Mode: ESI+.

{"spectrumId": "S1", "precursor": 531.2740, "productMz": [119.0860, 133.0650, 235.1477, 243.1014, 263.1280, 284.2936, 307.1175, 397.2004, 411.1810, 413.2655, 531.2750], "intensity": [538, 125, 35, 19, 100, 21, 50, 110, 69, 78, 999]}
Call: Tentative composition C33H39O6+. This ion alone may not settle the call. Retention 3.0 min.

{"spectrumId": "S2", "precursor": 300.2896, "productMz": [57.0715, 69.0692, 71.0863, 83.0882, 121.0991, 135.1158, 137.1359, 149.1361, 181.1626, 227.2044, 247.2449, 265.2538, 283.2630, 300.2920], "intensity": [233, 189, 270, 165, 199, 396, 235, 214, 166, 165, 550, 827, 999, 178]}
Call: Neutral losses: NH3 to 283.2630, H2O + NH3 to 265.2538. Tentative composition C18H38NO2+. This ion alone may not settle the call. Retention 3.0 min.

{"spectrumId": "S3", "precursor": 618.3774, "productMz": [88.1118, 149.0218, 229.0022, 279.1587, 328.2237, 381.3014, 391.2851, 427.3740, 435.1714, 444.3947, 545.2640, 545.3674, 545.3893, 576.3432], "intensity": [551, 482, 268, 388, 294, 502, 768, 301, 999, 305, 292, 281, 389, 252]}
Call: Fragments with one fitting formula: 88.1118 C5H14N+. Retention 3.1 min.

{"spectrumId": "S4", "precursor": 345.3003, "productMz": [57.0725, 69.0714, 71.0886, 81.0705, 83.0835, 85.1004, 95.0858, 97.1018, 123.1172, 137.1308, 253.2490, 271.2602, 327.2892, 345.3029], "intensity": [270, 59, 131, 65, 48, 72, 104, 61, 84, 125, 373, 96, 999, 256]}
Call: Neutral losses: H2O to 327.2892. A weak lead: MG 17:0, C20H40O4, [M+H]+. A better scan would help confirm this. Retention 3.1 min.

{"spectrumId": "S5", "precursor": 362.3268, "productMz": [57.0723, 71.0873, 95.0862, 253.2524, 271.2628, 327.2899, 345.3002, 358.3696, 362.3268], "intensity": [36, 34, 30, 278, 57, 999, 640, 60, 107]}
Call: Neutral losses: NH3 to 345.3002, H2O + NH3 to 327.2899. Probably MG 17:0, C20H40O4, as [M+NH4]+. Retention 3.1 min.

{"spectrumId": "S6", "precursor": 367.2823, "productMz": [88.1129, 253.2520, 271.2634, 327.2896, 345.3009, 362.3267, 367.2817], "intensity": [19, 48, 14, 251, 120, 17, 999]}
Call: Tentative composition C20H40NaO4+. Retention 3.1 min.

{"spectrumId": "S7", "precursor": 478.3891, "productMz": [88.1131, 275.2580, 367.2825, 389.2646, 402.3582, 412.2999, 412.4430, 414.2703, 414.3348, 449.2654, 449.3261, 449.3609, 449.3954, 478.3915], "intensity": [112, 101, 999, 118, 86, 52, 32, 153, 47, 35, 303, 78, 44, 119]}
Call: Tentative composition C29H52NO4+. A better scan would help confirm this. Retention 3.1 min.

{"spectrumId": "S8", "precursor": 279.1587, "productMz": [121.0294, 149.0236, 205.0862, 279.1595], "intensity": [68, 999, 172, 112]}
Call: [M+H]+ of C16H22O4; a weak lead is Dibutyl phthalate, CCCCOC(=O)c1ccccc1C(=O)OCCCC or something close to it. Likely class: Benzene and substituted derivatives. Retention 3.2 min.
Ranked candidates for C16H22O4 [M+H]+: Dibutyl phthalate, CCCCOC(=O)c1ccccc1C(=O)OCCCC, p=0.41; Octyl hydrogen phthalate, CCCCCCCCOC(=O)c1ccccc1C(=O)O, p=0.11; Butyl isobutyl phthalate, CCCCOC(=O)c1ccccc1C(=O)OCC(C)C, p=0.09; Diisobutyl phthalate, CC(C)COC(=O)c1ccccc1C(=O)OCC(C)C, p=0.08; not listed, p=0.31

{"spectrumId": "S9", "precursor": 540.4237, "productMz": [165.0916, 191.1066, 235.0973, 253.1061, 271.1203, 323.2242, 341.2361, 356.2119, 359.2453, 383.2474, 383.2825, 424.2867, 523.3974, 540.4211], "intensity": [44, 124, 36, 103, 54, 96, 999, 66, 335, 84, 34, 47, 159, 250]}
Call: Neutral losses: NH3 to 523.3974. Tentative composition C31H58NO6+. This ion alone may not settle the call. Much of the strong signal is not assigned to this ion. Retention 3.2 min.

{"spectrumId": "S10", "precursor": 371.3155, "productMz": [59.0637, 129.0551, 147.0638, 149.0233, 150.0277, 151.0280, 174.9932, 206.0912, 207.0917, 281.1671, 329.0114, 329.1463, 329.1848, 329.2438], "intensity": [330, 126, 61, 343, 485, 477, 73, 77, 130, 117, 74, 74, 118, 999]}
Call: Tentative composition C22H43O4+. A better scan would help confirm this. Much of the strong signal is not assigned to this ion. Retention 3.3 min.

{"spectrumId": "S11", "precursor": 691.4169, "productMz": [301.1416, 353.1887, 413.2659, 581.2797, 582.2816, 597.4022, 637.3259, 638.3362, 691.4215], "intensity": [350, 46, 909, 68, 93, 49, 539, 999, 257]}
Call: Tentative composition C40H60NaO8+. A better scan would help confirm this. Much of the strong signal is not assigned to this ion. Retention 3.3 min.

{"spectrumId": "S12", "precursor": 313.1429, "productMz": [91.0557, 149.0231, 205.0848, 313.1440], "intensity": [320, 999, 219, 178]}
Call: [M+H]+ of C19H20O4; probably Benzyl butyl phthalate, CCCCOC(=O)c1ccccc1C(=O)OCc1ccccc1 or a near isomer. A better scan would help confirm this. Retention 3.3 min.
Ranked candidates for C19H20O4 [M+H]+: Benzyl butyl phthalate, CCCCOC(=O)c1ccccc1C(=O)OCc1ccccc1, p=0.73; not listed, p=0.27

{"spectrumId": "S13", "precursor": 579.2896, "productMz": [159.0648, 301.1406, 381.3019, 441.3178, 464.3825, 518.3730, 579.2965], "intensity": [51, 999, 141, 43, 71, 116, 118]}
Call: Tentative composition C32H44NaO8+. A better scan would help confirm this. Retention 3.4 min.

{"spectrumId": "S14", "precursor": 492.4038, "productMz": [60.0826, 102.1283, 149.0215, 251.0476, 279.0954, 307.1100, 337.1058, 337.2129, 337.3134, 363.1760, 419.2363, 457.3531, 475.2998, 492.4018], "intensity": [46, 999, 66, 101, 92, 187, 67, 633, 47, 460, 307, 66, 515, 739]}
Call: Tentative composition C30H54NO4+. A better scan would help confirm this. Retention 3.4 min.

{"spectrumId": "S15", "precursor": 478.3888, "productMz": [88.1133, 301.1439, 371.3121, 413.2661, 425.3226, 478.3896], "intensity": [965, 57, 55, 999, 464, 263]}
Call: Ion formula C29H52NO4+; adduct and structure open. A better scan would help confirm this. Much of the strong signal is not assigned to this ion. Retention 3.4 min.

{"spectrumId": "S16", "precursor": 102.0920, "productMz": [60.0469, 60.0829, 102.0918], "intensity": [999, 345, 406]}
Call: Tentative composition C5H12NO+. Much of the strong signal is not assigned to this ion. Retention 3.5 min.

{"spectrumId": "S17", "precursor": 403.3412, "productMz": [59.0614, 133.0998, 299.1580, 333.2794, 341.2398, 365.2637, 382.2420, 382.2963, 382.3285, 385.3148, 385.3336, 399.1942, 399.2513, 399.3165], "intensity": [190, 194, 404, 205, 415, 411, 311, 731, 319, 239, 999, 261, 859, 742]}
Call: Fragments with one fitting formula: 59.0614 C2H7N2+. Retention 3.5 min.

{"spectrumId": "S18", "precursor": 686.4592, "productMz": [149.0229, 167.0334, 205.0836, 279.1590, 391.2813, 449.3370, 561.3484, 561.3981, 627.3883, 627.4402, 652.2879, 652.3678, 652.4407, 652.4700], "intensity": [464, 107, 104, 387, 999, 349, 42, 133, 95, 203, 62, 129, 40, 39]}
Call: Tentative composition C40H64NO8+. This ion alone may not settle the call. Retention 3.5 min.

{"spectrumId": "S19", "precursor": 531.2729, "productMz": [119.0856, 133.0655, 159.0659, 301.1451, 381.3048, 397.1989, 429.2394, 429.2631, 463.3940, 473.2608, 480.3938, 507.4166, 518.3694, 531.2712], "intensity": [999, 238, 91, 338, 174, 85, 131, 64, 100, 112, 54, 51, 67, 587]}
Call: Tentative composition C33H39O6+. This ion alone may not settle the call. Retention 3.5 min.

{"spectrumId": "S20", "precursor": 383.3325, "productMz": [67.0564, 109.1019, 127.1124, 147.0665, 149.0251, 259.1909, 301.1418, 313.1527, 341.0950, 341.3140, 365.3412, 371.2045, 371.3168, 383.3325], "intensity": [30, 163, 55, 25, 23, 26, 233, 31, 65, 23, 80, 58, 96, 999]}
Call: Fragments with one fitting formula: 127.1124 C8H15O+, 109.1019 C8H13+. Retention 3.6 min.

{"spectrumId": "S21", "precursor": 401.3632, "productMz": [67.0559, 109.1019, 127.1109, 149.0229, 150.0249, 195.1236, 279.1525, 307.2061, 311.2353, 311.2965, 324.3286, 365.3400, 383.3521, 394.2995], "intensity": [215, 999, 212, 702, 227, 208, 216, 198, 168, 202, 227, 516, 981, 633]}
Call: Neutral losses: H2O to 383.3521. Tentative composition C24H49O4+. Retention 3.6 min.

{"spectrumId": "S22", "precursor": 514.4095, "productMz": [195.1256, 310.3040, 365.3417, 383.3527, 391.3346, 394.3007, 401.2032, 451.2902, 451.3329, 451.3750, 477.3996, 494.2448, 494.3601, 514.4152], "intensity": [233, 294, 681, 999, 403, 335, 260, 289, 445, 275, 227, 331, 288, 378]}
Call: Tentative composition C29H56NO6+. A better scan would help confirm this. Retention 3.6 min.

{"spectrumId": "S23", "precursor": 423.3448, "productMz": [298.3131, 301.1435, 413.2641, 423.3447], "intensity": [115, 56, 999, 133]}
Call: Tentative composition C24H48NaO4+. This ion alone may not settle the call. Much of the strong signal is not assigned to this ion. Retention 3.6 min.

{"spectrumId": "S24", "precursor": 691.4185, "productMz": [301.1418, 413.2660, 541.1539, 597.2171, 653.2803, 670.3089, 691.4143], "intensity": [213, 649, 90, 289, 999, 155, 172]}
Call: Ion C40H60NaO8+, likely [M+Na]+ of C40H60O8; structure open. Much of the strong signal is not assigned to this ion. Retention 3.7 min.

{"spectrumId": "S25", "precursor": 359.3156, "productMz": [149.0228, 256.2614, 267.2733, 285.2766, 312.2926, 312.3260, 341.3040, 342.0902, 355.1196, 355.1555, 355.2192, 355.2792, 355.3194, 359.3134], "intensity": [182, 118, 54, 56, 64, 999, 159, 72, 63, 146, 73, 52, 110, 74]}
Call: Tentative composition C21H43O4+. Much of the strong signal is not assigned to this ion. Retention 3.7 min.

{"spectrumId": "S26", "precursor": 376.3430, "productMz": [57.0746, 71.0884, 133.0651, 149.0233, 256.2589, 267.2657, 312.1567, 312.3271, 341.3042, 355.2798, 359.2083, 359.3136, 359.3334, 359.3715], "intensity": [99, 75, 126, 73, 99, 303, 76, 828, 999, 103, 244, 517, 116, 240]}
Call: Neutral losses: CH2O2 + H2O to 312.3271. Tentative composition C21H46NO4+. A better scan would help confirm this. Retention 3.7 min.

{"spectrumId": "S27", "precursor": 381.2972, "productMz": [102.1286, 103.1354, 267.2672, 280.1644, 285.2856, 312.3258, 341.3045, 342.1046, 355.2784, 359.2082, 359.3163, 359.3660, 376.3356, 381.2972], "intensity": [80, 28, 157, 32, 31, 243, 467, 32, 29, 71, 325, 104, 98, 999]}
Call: Tentative composition C21H42NaO4+. This ion alone may not settle the call. Retention 3.7 min.

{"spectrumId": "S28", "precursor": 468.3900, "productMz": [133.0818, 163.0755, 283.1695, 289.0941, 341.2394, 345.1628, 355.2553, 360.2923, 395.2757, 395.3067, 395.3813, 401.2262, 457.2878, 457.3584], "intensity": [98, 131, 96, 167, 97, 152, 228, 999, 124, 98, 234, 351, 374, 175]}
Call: Tentative composition C24H54NO7+. The call may need more than this one scan. Retention 3.7 min.

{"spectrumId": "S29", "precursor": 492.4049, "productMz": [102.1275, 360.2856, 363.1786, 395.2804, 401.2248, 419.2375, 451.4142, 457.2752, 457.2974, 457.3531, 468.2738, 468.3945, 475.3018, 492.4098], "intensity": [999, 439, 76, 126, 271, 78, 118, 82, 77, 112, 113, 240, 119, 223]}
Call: Tentative composition C30H54NO4+. A better scan would help confirm this. Much of the strong signal is not assigned to this ion. Retention 3.7 min.

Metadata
Organism or sample type: Mus musculus
Sample: genotype: wild type; time: 1 year old; material: retinal tissue
Project: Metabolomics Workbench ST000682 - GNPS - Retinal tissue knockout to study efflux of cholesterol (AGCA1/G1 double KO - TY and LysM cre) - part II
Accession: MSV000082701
